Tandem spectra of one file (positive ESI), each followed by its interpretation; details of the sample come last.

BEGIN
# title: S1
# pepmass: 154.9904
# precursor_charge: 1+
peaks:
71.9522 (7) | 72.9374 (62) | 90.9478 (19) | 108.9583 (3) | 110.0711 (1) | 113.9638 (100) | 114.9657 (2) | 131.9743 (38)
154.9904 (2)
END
Reads as inorganic or metal-containing ion. Confidence 0.80. Eluted at 3.1 min.

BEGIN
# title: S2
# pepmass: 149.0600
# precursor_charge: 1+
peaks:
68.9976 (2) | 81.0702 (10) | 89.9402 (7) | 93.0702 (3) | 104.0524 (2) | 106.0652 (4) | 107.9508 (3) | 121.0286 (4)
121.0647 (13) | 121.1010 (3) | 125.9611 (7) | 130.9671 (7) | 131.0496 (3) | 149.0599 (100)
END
The ion is C9H9O2+. Eluted at 3.1 min.

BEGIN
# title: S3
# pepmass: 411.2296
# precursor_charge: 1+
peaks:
54.9823 (2) | 104.8569 (2) | 107.0489 (17) (C7H7O+) | 108.0809 (3) | 138.0914 (44) (C8H12NO+) | 168.1019 (25) (C9H14NO2+) | 180.1020 (100) (C10H14NO2+) | 181.1048 (3)
242.1747 (3) | 259.8543 (2) | 274.1434 (32) (C16H20NO3+) | 277.9763 (2)
END
Likely formula C24H30N2O4 ([M+H]+, ion C24H31N2O4+). Confidence 0.88. Eluted at 3.1 min.

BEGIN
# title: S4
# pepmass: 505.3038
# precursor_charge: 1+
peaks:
70.0655 (100) (C4H8N+) | 81.0311 (5) | 86.0967 (27) (C5H12N+) | 104.0530 (7) | 105.8537 (6) | 118.0684 (9) | 120.0810 (10) (C8H10N+) | 129.9093 (7)
136.0762 (28) (C8H10NO+) | 169.1342 (6) (C9H17N2O+) | 229.1547 (97) (C11H21N2O3+) | 243.1339 (6) (C11H19N2O4+) | 259.1471 (7) (C20H19+)
END
[M+H]+ of C26H40N4O6; a weak lead is CCC(C)C(NC(=O)C1CCCN1C(=O)C(NC(=O)C(N)Cc1ccc(O)cc1)C(C)CC)C(=O)O or something close to it. Confidence 0.52. Eluted at 3.1 min.

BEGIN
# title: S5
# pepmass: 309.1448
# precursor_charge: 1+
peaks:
71.0859 (21) (C5H11+) | 80.9726 (5) | 81.0700 (4) (C6H9+) | 83.0856 (7) (C6H11+) | 99.0805 (10) (C6H11O+) | 126.0915 (10) (C7H12NO+) | 139.0502 (33) (C6H7N2O2+) | 166.0860 (7) (C9H12NO2+)
222.7779 (5) | 228.0486 (47) | 229.0557 (19) | 291.1351 (8) (C15H19N2O4+ loss of H2O) | 297.0380 (5) | 309.1430 (100) (precursor)
END
Likely formula C15H20N2O5 ([M+H]+, ion C15H21N2O5+). This scan alone may not settle the call. Confidence 0.88. Eluted at 3.1 min.

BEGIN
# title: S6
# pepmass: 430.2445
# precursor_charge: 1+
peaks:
51.9860 (4) | 73.8832 (5) | 84.0810 (7) (C5H10N+ tetrahydropyridinium (piperidine type)) | 86.0964 (10) (C5H12N+) | 102.0913 (13) (C5H12NO+) | 115.0390 (7) (C5H7O3+ (piece *C(=O)CCC(=O)OC)) | 123.1169 (14) (C9H15+) | 159.0653 (22) (C7H11O4+ (piece *CCOC(=O)CCC(=O)OC))
216.1232 (100) (C10H18NO4+) | 273.1223 (9) | 362.0958 (7) | 430.2403 (25) (precursor)
END
[M+H]+ of C21H35NO8, probably COC(=O)CCC(=O)OCCN1C(C)(C)CC(OC(=O)CCC(=O)OC)CC1(C)C. Confidence 0.75. Eluted at 3.1 min.
Chance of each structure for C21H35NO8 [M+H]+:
COC(=O)CCC(=O)OCCN1C(C)(C)CC(OC(=O)CCC(=O)OC)CC1(C)C 75%
not listed 25%

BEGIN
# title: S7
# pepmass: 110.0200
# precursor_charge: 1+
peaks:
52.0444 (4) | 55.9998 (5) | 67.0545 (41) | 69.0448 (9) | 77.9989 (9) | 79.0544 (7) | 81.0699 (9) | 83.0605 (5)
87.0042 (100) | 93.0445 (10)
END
Probably not a sample metabolite as such: magnesium adduct ion, MgC2H4N3O+. This scan alone may not settle the call. Confidence 0.90. Eluted at 3.2 min.

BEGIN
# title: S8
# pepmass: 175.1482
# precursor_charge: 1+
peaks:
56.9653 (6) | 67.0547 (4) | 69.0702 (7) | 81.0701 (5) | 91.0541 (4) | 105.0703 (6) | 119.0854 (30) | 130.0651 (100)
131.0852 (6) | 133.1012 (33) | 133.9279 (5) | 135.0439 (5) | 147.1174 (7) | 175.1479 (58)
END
The ion is C13H19+. Eluted at 3.2 min.

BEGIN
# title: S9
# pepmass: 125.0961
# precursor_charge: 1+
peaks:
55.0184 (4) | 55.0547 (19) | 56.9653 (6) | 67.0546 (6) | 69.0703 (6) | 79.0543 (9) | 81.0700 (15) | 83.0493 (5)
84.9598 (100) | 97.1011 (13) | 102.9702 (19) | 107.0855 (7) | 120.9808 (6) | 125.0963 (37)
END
Likely formula C8H12O ([M+H]+, ion C8H13O+). Much of the strong signal is not assigned to this ion. Eluted at 3.3 min.

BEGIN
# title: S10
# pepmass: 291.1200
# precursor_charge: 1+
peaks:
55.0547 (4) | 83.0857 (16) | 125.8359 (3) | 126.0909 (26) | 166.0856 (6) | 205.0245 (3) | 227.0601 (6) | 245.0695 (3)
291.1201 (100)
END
Tentative composition C14H20NaO5+. This scan alone may not settle the call. Eluted at 3.3 min.

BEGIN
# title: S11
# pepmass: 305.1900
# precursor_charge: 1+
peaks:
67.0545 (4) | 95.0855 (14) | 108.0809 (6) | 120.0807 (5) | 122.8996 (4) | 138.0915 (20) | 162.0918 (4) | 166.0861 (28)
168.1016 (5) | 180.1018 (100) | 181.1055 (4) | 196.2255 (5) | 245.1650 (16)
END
Small ions: 95.0855 C7H11+. No confident formula. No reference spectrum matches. Eluted at 3.3 min.

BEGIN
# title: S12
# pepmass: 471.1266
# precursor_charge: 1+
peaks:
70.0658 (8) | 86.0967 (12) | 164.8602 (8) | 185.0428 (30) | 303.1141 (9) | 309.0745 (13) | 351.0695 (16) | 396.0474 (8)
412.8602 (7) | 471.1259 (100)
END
Mass differences fit C6H10O5 to 309.0745. Small ions: 86.0967 C5H12N+, 70.0658 C4H8N+. Often a marker: 86.0967 (leucine or isoleucine immonium), 70.0658 (proline immonium); isomers are possible. No confident formula. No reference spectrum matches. Eluted at 3.3 min.

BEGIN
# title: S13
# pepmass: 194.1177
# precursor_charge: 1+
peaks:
58.0656 (21) (C3H8N+) | 70.9420 (1) | 71.9522 (30) | 98.0052 (1) | 107.0493 (3) (C7H7O+ loss of C4H9NO) | 111.9683 (11) | 112.9667 (2) | 112.9785 (11)
129.9790 (2) | 130.9890 (8) | 135.0441 (67) (C8H7O2+ loss of C3H9N) | 136.0478 (2) | 155.8880 (1) | 194.1175 (100) (precursor)
END
Likely formula C11H16NO2 ([M]+, ion C11H16NO2+). Confidence 0.81. Eluted at 3.3 min.
Chance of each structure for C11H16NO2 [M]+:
(4-carboxyphenyl)methyl-trimethylazanium, C[N+](C)(C)Cc1ccc(C(=O)O)cc1 48%
(3-carboxyphenyl)methyl-trimethylazanium, C[N+](C)(C)Cc1cccc(C(=O)O)c1 3%
not listed 49%

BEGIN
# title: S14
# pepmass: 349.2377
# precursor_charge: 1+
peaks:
81.0701 (25) (C6H9+) | 101.0062 (6) | 105.0699 (7) (C8H9+) | 107.0857 (10) (C8H11+) | 119.0853 (10) (C9H11+) | 133.1007 (11) (C10H13+) | 147.1166 (14) (C11H15+) | 159.1169 (8) (C12H15+)
180.8812 (8) | 183.0134 (6) | 277.1957 (7) (C21H25+ loss of H8O4) | 295.2053 (11) (C21H27O+ loss of 3 H2O) | 313.2158 (12) (C21H29O2+ loss of 2 H2O) | 349.2376 (100) (precursor)
END
Tentatively Alfadolone, CC12CC(=O)C3C(CCC4CC(O)CCC43C)C1CCC2C(=O)CO (C21H32O4, [M+H]+). Confidence 0.62. Eluted at 3.3 min.
Chance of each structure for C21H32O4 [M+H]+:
Alfadolone, CC12CC(=O)C3C(CCC4CC(O)CCC43C)C1CCC2C(=O)CO 62%
CC(=O)C1(O)CCC2C3CCC4CC(O)CCC4(C)C3C(=O)CC21C 5%
CC12CCC(O)CC1CCC1C2CCC2(C)C1CC1OC12C(=O)CO 4%
not listed 29%

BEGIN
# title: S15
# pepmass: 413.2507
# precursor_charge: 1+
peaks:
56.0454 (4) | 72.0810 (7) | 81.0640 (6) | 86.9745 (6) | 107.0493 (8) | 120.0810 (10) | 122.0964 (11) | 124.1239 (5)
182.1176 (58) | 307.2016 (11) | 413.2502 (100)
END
Small ions: 122.0964 C8H12N+, 120.0810 C8H10N+, 107.0493 C7H7O+, 72.0810 C4H10N+. Often a marker: 120.0810 (phenylalanine immonium); isomers are possible. No confident formula. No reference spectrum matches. Eluted at 3.3 min.

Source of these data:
Species: Rattus
Instrument: Q Exactive
Study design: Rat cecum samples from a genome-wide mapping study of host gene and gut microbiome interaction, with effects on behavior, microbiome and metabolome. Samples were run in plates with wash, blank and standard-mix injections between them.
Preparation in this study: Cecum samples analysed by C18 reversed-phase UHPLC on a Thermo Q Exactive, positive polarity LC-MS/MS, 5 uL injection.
Material: cecum
Method: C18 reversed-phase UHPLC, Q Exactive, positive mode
Data set: SEED - Rat Cecum
